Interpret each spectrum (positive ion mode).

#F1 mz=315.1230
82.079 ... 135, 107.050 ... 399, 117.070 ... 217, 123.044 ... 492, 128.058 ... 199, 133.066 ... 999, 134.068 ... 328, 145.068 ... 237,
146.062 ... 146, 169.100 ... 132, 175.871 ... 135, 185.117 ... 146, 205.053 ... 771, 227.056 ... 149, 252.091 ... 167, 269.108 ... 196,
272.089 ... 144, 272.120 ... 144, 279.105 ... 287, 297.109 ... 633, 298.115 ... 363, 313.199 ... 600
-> Likely formula C18H18O5 ([M+H]+, ion C18H19O5+). Retention time: 2.7 min.

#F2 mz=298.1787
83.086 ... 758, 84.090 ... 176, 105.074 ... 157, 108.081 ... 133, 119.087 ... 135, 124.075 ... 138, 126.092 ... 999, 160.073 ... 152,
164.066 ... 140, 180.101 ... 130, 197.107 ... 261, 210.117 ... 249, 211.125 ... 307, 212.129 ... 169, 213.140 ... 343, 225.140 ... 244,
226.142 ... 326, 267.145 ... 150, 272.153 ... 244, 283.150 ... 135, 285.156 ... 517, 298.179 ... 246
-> Fragments with one fitting formula: 126.092 C7H12NO+, 108.081 C7H10N+, 83.086 C6H11+. No formula scored well. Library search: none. Retention time: 2.8 min.

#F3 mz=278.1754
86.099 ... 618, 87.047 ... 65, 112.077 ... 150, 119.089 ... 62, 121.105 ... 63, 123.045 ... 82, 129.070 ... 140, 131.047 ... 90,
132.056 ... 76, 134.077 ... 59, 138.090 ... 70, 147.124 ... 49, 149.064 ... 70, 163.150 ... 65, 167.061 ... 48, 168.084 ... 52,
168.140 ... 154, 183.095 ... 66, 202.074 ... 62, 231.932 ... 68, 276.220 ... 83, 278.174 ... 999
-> Fragments with one fitting formula: 129.070 C10H9+, 112.077 C6H10NO+. No formula scored well. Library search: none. Retention time: 2.8 min.

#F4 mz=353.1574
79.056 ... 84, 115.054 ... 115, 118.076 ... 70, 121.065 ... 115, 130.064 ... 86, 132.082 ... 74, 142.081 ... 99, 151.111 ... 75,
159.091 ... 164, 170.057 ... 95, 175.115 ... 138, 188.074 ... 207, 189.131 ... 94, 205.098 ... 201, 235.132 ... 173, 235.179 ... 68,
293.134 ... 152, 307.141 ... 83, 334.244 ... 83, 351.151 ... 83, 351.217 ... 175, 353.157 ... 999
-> Best ion formula, uncertain: C16H26NaO7+. This scan alone may not settle the call. Retention time: 2.8 min.

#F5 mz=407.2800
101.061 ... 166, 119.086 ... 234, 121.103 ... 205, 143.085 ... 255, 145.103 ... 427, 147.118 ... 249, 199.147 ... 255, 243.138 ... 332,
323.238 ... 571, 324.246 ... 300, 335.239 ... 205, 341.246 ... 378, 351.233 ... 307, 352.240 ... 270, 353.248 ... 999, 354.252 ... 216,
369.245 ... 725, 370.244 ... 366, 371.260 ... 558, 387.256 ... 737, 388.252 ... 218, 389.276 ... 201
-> Composition C24H39O5+; not identified further. Retention time: 2.9 min.

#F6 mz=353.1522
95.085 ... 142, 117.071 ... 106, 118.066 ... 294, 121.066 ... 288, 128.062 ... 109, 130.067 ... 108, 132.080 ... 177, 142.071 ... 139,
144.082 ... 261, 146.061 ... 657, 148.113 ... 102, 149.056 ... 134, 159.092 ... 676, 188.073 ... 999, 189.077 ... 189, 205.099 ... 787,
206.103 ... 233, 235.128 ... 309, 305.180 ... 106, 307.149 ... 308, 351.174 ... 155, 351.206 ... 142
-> Fragments with one fitting formula: 159.092 C10H11N2+, 148.113 C10H14N+, 121.066 C8H9O+, 118.066 C8H8N+, 95.085 C7H11+. No formula scored well. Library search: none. Retention time: 2.9 min.

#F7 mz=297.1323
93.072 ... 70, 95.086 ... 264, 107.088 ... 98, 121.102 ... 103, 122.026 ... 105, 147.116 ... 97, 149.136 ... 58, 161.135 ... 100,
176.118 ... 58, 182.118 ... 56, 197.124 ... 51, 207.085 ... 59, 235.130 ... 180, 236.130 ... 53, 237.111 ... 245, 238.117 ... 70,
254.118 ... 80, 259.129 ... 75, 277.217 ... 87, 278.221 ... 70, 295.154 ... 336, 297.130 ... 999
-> Precursor loses C2H4O2 to 237.111. Fragments with one fitting formula: 121.102 C9H13+, 95.086 C7H11+. No formula scored well. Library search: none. Retention time: 2.9 min.

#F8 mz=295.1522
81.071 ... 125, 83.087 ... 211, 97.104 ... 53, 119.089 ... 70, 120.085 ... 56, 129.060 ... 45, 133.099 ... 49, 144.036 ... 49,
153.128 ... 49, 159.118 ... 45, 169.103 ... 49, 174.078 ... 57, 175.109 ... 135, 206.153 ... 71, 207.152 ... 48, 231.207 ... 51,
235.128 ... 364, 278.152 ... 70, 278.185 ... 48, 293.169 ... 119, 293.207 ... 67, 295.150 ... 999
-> Precursor loses C6H10O5 to 133.099. Fragments with one fitting formula: 174.078 C8H8N5+, 159.118 C12H15+, 153.128 C10H17O+. No formula scored well. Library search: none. Retention time: 2.9 min.

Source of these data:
Organism: Homo sapiens
Acquired on: maXis
Study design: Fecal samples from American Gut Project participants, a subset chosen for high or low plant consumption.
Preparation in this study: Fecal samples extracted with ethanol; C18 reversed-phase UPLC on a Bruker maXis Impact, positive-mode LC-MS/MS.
This injection: method: C18 RP-UPLC, Bruker maXis Impact, positive mode; material: feces; extract: ethanol
Data set: AGP high/low plant consumption subset
